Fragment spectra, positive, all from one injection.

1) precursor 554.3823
    104.1071 100.0 = C5H14NO+
    214.0844 56.8 = C6H17NO5P+
    134.1174 54.0 = C6H16NO2+
    184.0739 38.4 = C5H15NO4P+
    86.0966 22.4 = C5H12N+
    554.3837 9.7 = C27H57NO8P+ precursor
    116.1070 9.3 = C6H14NO+
    514.8519 7.9
    203.0082 7.1
    124.9997 6.5 = C2H6O4P+
    352.1995 6.0
    424.7146 5.9
    363.0066 5.9
    123.9242 5.1
Result: Ion formula probably C27H57NO8P+. Class: Glycerophospholipids. Confidence 0.76. RT = 412 s

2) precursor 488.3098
    445.2691 100.0 = C21H43NaO6P+
    176.9925 38.5 = C3H7NaO5P+
    134.0326 35.6
    104.9924 34.6
    488.3115 28.5 = C23H48NNaO6P+ precursor
    446.2729 12.2
    427.2602 9.2 = C21H41NaO5P+
    145.9979 7.4 = C2H6NNaO3P+
    120.9662 6.1
    195.0034 3.3
    116.9924 2.5
    365.2995 2.4
Result: A weak lead: LPE O-18:1, C23H48NO6P, [M+Na]+. Confidence 0.61. RT = 422 s

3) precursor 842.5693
    184.0735 100.0
    146.9820 93.0 = C2H5NaO4P+
    86.0966 91.2 = C5H12N+
    659.5051 15.0 = C44H67O4+
    95.0855 11.2 = C7H11+
    69.0702 10.1 = C5H9+
    71.0859 10.0 = C5H11+
    67.0547 9.8 = C5H7+
    57.0704 9.6 = C4H9+
    81.0699 9.2 = C6H9+
    79.0544 5.9 = C6H7+
    83.0858 5.0 = C6H11+
    71.0735 4.5
    185.0774 4.5
    85.1014 4.5 = C6H13+
    783.4905 3.9
    93.0699 3.9
    109.1011 3.6
Result: Ion formula probably C47H82NNaO8P+. Class: Glycerophospholipids. Confidence 0.84. RT = 447 s

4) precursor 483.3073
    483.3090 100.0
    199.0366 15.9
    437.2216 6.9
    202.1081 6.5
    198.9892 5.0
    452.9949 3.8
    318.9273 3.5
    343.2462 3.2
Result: Ion formula C28H44NaO5+; adduct and structure open. Another ion of the same compound would help confirm this. RT = 468 s

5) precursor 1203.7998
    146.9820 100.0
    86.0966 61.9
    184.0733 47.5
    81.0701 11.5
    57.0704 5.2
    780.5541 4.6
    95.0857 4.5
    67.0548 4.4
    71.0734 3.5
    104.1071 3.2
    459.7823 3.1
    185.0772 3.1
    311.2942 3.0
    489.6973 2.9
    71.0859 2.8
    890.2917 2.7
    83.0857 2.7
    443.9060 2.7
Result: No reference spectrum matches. No formula scored well. By mass alone: 86.0966 C5H12N+, 81.0701 C6H9+, 57.0704 C4H9+. RT = 479 s

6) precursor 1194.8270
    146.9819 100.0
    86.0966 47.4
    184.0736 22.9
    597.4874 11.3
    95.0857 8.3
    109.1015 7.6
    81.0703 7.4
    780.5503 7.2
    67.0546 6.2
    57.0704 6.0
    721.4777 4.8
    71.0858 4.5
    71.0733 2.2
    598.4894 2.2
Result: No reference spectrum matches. No formula scored well. By mass alone: 109.1015 C8H13+, 95.0857 C7H11+, 86.0966 C5H12N+, 81.0703 C6H9+, 67.0546 C5H7+, 57.0704 C4H9+. RT = 481 s

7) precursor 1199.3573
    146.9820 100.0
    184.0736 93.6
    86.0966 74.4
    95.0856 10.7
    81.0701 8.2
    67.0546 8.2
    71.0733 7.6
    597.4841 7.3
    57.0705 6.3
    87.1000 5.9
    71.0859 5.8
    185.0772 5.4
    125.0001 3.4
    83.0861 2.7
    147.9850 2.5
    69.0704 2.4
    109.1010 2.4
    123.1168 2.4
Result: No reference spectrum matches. No formula scored well. By mass alone: 95.0856 C7H11+, 86.0966 C5H12N+, 81.0701 C6H9+, 71.0859 C5H11+, 67.0546 C5H7+, 57.0705 C4H9+. RT = 498 s

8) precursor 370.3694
    311.2944 100.0 = C20H39O2+
    370.3686 37.3 = C23H48NO2+ precursor
    312.2988 10.3
    71.0863 3.3
    57.0705 3.2
    107.9354 2.5
    353.1718 2.3
Result: Likely Choline stearate, CCCCCCCCCCCCCCCCCC(=O)OCC[N+](C)(C)C or a close isomer (C23H48NO2, [M]+). Class: Organonitrogen compounds. Confidence 0.79. RT = 555 s.
Structure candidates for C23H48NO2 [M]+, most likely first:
Choline stearate, CCCCCCCCCCCCCCCCCC(=O)OCC[N+](C)(C)C, p=79%
none of these, p=21%
